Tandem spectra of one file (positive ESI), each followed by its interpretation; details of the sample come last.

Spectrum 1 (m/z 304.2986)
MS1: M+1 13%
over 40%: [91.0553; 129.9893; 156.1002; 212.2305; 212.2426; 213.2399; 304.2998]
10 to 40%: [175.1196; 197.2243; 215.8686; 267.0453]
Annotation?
Best ion formula, uncertain: C21H38N+. Some main peaks are unassigned, so the spectrum may be mixed. tR 1201 s. CE 20.

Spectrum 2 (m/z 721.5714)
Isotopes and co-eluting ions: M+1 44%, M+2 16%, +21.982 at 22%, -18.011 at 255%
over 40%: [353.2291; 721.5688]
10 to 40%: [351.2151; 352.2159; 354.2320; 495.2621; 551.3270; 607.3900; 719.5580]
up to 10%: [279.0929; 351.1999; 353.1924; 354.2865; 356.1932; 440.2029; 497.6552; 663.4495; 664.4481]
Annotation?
Best ion formula, uncertain: C45H78NaO5+. This ion alone may not settle the call. tR 1201 s. CE 20.

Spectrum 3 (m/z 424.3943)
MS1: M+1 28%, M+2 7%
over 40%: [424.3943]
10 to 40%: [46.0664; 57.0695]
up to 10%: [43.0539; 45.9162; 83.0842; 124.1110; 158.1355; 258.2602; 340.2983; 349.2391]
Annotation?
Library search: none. Formula: undetermined. Fragments with one fitting formula: 124.1110 C8H14N+, 57.0695 C4H9+, 43.0539 C3H7+. tR 1202 s. CE 20.

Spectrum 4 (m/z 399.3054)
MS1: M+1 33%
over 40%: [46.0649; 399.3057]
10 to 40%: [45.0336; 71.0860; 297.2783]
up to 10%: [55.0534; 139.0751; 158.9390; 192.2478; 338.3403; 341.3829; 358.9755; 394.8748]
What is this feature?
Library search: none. Formula: undetermined. Fragments with one fitting formula: 139.0751 C8H11O2+, 46.0649 C2H8N+, 45.0336 C2H5O+. tR 1202 s. CE 20.

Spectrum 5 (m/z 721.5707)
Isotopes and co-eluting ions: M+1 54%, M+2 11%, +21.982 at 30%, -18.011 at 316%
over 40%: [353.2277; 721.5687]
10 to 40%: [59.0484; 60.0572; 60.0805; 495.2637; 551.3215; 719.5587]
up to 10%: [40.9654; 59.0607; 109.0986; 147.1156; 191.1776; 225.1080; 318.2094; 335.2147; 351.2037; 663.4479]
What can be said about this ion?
Best ion formula, uncertain: C45H78NaO5+. This ion alone may not settle the call. tR 1202 s. CE 20.

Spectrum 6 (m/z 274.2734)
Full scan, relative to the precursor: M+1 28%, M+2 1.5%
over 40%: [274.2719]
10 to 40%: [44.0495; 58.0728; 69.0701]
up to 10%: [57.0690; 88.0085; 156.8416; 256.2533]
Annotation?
Peaks explained: 69.0701 C5H9+, 57.0690 C4H9+, 44.0495 C2H6N+. Best ion formula, uncertain: C16H36NO2+. tR 1202 s. CE 20.

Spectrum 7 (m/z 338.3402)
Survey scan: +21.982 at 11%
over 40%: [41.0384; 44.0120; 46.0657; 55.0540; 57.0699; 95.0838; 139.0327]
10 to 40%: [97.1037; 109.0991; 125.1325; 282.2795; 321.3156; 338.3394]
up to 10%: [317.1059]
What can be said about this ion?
Best ion formula, uncertain: C22H44NO+. tR 1202 s. CE 20.

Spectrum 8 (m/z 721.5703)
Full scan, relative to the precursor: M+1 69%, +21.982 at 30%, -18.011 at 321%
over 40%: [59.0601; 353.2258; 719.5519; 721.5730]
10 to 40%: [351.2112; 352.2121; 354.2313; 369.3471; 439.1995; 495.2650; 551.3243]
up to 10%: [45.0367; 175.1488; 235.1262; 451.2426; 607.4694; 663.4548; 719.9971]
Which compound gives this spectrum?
Best ion formula, uncertain: C45H78NaO5+. This ion alone may not settle the call. tR 1203 s. CE 20.

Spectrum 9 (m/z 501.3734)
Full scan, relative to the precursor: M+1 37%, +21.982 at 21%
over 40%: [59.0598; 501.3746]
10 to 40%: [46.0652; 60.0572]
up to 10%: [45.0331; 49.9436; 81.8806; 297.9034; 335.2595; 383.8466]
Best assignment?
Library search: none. Formula: undetermined. Fragments with one fitting formula: 59.0598 C2H7N2+, 46.0652 C2H8N+, 45.0331 C2H5O+. tR 1203 s. CE 20.

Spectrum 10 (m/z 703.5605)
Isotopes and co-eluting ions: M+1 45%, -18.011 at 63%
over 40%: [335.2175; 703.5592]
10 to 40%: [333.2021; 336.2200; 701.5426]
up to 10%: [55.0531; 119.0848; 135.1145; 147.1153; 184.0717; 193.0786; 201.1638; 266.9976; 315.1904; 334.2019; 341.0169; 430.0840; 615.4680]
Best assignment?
Fragment formulas: 335.2175 C18H32NaO4+, 333.2021 C18H30NaO4+, 201.1638 C15H21+, 147.1153 C11H15+, 119.0848 C9H11+, 55.0531 C4H7+. Best ion formula, uncertain: C45H76NaO4+. tR 1203 s. CE 20.

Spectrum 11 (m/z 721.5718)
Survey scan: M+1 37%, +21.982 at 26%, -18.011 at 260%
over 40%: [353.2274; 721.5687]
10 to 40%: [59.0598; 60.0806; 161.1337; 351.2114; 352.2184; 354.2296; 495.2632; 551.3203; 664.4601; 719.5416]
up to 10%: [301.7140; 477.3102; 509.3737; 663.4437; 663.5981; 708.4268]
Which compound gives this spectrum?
Best ion formula, uncertain: C45H78NaO5+. This ion alone may not settle the call. tR 1203 s. CE 20.

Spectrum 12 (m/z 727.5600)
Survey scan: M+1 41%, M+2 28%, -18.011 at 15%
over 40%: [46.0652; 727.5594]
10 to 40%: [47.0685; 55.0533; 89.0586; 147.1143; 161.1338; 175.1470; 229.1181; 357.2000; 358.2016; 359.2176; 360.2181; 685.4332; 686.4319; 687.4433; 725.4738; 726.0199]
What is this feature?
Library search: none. Formula: undetermined. Fragments with one fitting formula: 46.0652 C2H8N+. tR 1204 s. CE 20.

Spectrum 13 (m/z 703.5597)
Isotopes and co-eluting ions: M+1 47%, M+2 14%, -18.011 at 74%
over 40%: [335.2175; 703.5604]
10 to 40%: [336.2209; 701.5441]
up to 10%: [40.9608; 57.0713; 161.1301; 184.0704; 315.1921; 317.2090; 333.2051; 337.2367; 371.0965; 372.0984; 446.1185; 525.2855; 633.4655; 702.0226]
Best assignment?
Likely formula C45H76O4 ([M+Na]+, ion C45H76NaO4+). A better scan would help confirm this. tR 1204 s. CE 20.

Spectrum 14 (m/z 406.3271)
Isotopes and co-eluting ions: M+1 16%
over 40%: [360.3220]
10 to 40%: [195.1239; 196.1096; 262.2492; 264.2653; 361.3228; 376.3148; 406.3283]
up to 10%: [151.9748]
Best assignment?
Best ion formula, uncertain: C23H45NNaO3+. This ion alone may not settle the call. tR 1204 s. CE 20.

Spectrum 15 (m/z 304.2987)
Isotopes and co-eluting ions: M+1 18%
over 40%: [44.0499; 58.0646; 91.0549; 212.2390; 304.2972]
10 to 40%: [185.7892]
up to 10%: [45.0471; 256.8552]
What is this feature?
Likely Benzododecinium, CCCCCCCCCCCC[N+](C)(C)Cc1ccccc1 or a close isomer (C21H38N, [M]+). Class: Benzene and substituted derivatives. A better scan would help confirm this. tR 1204 s. CE 20.
Candidates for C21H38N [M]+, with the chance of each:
Benzododecinium, CCCCCCCCCCCC[N+](C)(C)Cc1ccccc1 0.78
not listed 0.22

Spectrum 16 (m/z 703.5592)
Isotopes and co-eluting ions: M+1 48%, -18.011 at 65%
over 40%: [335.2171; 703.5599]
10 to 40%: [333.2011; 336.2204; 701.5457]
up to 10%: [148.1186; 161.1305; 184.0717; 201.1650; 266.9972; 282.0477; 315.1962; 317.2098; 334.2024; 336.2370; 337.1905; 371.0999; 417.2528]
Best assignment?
Likely formula C45H76O4 ([M+Na]+, ion C45H76NaO4+). tR 1204 s. CE 20.

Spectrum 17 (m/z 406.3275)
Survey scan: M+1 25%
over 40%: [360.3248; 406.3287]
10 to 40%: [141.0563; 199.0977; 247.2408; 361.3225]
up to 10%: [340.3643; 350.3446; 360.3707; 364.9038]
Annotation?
Best ion formula, uncertain: C23H45NNaO3+. This ion alone may not settle the call. tR 1205 s. CE 20.

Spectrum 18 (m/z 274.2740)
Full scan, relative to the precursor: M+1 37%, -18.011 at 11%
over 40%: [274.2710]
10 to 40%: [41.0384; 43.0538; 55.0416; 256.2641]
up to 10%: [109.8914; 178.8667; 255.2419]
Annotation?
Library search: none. Formula: undetermined. Mass differences fit H2O to 256.2641. Fragments with one fitting formula: 43.0538 C3H7+, 41.0384 C3H5+. tR 1205 s. CE 20.

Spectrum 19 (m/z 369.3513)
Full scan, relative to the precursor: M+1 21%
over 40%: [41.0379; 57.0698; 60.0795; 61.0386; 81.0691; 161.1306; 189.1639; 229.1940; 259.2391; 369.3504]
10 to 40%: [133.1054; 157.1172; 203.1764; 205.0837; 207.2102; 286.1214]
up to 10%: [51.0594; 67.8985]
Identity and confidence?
Best ion formula, uncertain: C27H45+. A better scan would help confirm this. tR 1205 s. CE 20.

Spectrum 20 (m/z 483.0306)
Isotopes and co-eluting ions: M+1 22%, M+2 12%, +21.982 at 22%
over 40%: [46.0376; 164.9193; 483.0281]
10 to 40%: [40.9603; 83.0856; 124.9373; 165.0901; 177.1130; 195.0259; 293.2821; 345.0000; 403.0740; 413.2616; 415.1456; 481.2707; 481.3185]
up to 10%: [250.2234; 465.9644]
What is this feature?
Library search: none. Formula: undetermined. Mass differences fit SO3 to 403.0740. Fragments with one fitting formula: 83.0856 C6H11+. tR 1205 s. CE 20.

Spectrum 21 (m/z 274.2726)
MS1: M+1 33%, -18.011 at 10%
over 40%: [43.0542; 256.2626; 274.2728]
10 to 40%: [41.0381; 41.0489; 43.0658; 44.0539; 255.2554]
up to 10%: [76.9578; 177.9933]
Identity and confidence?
Main product ions: 256.2626 C16H34NO+, 43.0542 C3H7+, 41.0381 C3H5+. Best ion formula, uncertain: C16H36NO2+. tR 1206 s. CE 20.

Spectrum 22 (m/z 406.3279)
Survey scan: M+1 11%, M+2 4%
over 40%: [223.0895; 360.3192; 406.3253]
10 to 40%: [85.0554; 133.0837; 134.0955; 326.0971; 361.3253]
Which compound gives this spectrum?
Best ion formula, uncertain: C23H45NNaO3+. This ion alone may not settle the call. tR 1206 s. CE 20.

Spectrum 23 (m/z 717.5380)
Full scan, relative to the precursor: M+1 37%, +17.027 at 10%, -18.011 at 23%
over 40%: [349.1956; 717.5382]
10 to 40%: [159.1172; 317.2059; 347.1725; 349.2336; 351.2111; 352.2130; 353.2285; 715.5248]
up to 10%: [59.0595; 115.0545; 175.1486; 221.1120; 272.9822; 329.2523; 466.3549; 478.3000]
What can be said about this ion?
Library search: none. Formula: undetermined. Fragments with one fitting formula: 59.0595 C2H7N2+. tR 1206 s. CE 20.

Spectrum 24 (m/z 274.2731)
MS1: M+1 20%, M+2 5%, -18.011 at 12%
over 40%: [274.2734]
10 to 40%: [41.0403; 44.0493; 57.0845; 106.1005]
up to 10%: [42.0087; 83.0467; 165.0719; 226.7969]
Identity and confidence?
Best ion formula, uncertain: C16H36NO2+. tR 1207 s. CE 20.

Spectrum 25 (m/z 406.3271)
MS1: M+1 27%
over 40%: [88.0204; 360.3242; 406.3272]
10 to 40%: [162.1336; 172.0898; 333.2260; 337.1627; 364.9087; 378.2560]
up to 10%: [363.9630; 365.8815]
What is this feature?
Best ion formula, uncertain: C23H45NNaO3+. This ion alone may not settle the call. tR 1207 s. CE 20.

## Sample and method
Sample origin: Homo sapiens
MS platform: Bruker TIMS tof MS
Study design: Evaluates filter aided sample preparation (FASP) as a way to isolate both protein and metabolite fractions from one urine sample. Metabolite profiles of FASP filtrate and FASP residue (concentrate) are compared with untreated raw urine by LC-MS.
Material: urine
Extract: FASP residue (concentrate)
Sample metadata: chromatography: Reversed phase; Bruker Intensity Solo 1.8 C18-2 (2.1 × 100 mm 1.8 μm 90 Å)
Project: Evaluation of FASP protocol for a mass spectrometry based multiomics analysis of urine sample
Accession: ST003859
